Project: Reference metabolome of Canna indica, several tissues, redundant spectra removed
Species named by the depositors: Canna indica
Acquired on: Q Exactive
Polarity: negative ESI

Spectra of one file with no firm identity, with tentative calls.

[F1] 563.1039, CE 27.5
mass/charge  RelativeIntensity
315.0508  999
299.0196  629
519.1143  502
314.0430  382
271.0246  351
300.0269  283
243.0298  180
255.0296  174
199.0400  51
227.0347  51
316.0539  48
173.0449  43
Composition C25H23O15-; not identified further.

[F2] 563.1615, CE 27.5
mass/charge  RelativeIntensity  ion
153.0557  999  C8H9O3-
123.0452  570  C7H7O2-
357.1189  251
315.1085  97
Ion formula probably C23H31O16-. Confidence 0.89.

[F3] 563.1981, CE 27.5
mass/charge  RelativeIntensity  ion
88.9880  999  C2HO4-
60.9930  140  CHO3-
59.0138  79  C2H3O2-
473.1556  74
Ion formula probably C24H35O15-. Confidence 0.51.

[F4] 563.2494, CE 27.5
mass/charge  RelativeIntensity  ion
315.1963  999
59.0138  674  C2H3O2-
73.0295  665  C3H5O2-
173.0453  630  C7H9O5-
329.2124  524  C21H29O3-
71.0138  509  C3H3O2-
101.0244  398  C4H5O3-
357.2082  285  C22H29O4-
271.2065  253
83.0138  153  C4H3O2-
93.0346  141  C6H5O-
61.9882  138
301.2180  121  C20H29O2-
161.0244  114  C9H5O3-
135.0452  104  C8H7O2-
155.0350  89  C7H7O4-
72.9932  85  C2HO3-
113.0245  70  C5H5O3-
187.0762  64  C12H11O2-
137.0241  62  C7H5O3-
203.0560  58  C8H11O6-
316.1999  57
Ion formula probably C29H39O11-. Confidence 0.86.

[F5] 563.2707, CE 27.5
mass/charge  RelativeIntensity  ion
419.2283  999
461.2389  607
173.0455  562  C7H9O5-
59.0138  496  C2H3O2-
57.0345  382  C3H5O-
101.0244  304  C4H5O3-
71.0138  230  C3H3O2-
563.2769  226  C26H43O13- precursor
503.3210  184
85.0295  162  C4H5O2-
93.0344  159  C6H5O-
191.0560  159  C7H11O6-
501.2701  152
389.1607  133
73.0294  88  C3H5O2-
99.0452  85  C5H7O2-
113.0244  84  C5H5O3-
83.0139  73  C4H3O2-
87.0088  71  C3H3O3-
72.9930  59  C2HO3-
420.2327  48
161.0452  44  C6H9O5-
Ion formula probably C26H43O13-. Confidence 0.82.

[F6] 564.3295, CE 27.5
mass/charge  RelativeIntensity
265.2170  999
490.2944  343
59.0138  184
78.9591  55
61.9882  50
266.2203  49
Composition C27H51NO9P-; not identified further.

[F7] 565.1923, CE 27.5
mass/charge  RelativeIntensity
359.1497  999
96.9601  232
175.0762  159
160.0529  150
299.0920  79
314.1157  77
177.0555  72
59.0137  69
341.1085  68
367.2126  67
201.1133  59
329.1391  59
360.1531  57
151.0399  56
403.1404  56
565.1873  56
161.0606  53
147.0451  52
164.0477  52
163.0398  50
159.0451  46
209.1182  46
Ion C27H33O13-, likely [M-H]- of C27H34O13; structure open.

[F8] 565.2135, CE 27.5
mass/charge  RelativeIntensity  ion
403.1605  999
59.0138  721  C2H3O2-
565.2137  658  C24H37O15- precursor
197.1182  446  C11H17O3-
241.1082  424  C12H17O5-
343.1394  394
283.1191  198  C14H19O6-
71.0138  180  C3H3O2-
89.0245  135  C3H5O3-
181.0869  126  C10H13O3-
223.0976  115  C12H15O4-
137.0973  109  C9H13O-
101.0243  106  C4H5O3-
96.9600  96
313.1296  95  C15H21O7-
113.0245  84  C5H5O3-
179.1078  78  C11H15O2-
88.9880  75  C2HO4-
87.0088  73  C3H3O3-
57.0345  60  C3H5O-
161.0966  60
404.1646  49
Ion C24H37O15-, likely [M-H]- of C24H38O15; structure open. Confidence 0.94.
Candidates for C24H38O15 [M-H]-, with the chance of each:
CC(=CC=CCC(C)C(O)CC(=O)O)C(=O)OCC1OC(OC2(CO)OC(CO)C(O)C2O)C(O)C(O)C1O: 22%
something else: 78%

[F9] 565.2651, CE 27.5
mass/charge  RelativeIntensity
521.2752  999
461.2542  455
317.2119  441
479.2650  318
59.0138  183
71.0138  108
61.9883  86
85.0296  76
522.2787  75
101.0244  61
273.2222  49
Ion C29H41O11-, likely [M-H]- of C29H42O11; structure open.

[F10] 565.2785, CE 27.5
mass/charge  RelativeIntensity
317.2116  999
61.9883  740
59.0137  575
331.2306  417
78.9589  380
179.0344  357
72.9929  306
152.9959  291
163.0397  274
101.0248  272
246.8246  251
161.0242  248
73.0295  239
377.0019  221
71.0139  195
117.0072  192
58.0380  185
Fragments with one fitting formula: 101.0248 C4H5O3-, 73.0295 C3H5O2-, 72.9929 C2HO3-, 71.0139 C3H3O2-, 59.0137 C2H3O2-.

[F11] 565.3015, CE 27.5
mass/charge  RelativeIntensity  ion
59.0138  999  C2H3O2-
Ion formula probably C30H45O10-. Confidence 0.89.

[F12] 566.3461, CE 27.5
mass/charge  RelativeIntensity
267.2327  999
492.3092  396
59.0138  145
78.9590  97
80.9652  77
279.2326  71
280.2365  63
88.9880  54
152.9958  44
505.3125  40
Composition C27H53NO9P-; not identified further.

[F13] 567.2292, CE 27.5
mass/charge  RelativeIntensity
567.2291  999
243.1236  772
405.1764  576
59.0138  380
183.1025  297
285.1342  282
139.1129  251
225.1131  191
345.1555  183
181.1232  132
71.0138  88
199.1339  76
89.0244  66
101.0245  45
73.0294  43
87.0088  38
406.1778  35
Ion C24H39O15-, likely [M-H]- of C24H40O15; structure open.

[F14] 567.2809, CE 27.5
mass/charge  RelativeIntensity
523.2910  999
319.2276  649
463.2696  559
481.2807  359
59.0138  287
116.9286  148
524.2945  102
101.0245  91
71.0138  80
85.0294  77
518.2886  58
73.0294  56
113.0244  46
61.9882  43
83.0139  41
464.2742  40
Ion C29H43O11-, likely [M-H]- of C29H44O11; structure open.

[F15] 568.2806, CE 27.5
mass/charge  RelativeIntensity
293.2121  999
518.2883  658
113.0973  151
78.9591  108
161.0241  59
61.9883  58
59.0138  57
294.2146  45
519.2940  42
Fragments with one fitting formula: 113.0973 C7H13O-, 59.0138 C2H3O2-.

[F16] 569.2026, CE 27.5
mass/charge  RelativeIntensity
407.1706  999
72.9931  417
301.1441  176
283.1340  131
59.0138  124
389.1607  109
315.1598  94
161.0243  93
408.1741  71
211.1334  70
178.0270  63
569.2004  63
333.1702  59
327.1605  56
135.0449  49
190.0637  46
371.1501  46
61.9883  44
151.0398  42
Fragments with one fitting formula: 72.9931 C2HO3-, 59.0138 C2H3O2-.

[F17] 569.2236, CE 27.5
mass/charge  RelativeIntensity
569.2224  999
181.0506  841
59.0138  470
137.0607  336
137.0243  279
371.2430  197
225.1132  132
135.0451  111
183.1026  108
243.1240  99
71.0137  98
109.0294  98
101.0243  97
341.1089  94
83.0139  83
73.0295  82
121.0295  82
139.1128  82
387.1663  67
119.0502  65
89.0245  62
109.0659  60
Fragments with one fitting formula: 139.1128 C9H15O-, 121.0295 C7H5O2-, 119.0502 C8H7O-, 109.0659 C7H9O-, 109.0294 C6H5O2-, 101.0243 C4H5O3-, 89.0245 C3H5O3-, 83.0139 C4H3O2-, 73.0295 C3H5O2-, 71.0137 C3H3O2-, 59.0138 C2H3O2-.

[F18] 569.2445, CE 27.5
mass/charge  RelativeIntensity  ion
341.1086  999
209.1182  791  C12H17O3-
89.0244  539  C3H5O3-
227.1288  504  C12H19O4-
59.0138  500  C2H3O2-
96.9601  400
71.0138  327  C3H3O2-
101.0245  187  C4H5O3-
179.0559  178  C6H11O6-
119.0349  175  C4H7O4-
113.0245  162  C5H5O3-
569.2453  103  C24H41O15- precursor
171.1022  57
85.0294  55  C4H5O2-
161.0455  47  C6H9O5-
83.0500  41  C5H7O-
Ion formula probably C24H41O15-. Confidence 0.61.

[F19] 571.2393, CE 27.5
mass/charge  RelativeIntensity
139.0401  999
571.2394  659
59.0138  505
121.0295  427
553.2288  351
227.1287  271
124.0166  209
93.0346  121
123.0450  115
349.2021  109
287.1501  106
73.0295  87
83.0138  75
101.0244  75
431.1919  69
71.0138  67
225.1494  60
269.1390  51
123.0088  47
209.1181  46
Fragments with one fitting formula: 139.0401 C7H7O3-, 121.0295 C7H5O2-, 101.0244 C4H5O3-, 93.0346 C6H5O-, 83.0138 C4H3O2-, 73.0295 C3H5O2-, 71.0138 C3H3O2-, 59.0138 C2H3O2-.

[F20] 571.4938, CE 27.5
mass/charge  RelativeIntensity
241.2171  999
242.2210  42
Ion formula probably C34H67O6-.

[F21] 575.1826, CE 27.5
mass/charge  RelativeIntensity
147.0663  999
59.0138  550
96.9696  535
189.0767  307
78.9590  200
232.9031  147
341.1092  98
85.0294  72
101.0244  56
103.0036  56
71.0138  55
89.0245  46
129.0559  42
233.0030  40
Fragments with one fitting formula: 103.0036 C3H3O4-, 101.0244 C4H5O3-, 85.0294 C4H5O2-, 71.0138 C3H3O2-, 59.0138 C2H3O2-.

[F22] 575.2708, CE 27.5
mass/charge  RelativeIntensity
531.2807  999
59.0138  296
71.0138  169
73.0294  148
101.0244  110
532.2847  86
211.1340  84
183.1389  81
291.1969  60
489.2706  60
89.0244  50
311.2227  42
Ion C27H43O13-, likely [M-H]- of C27H44O13; structure open.
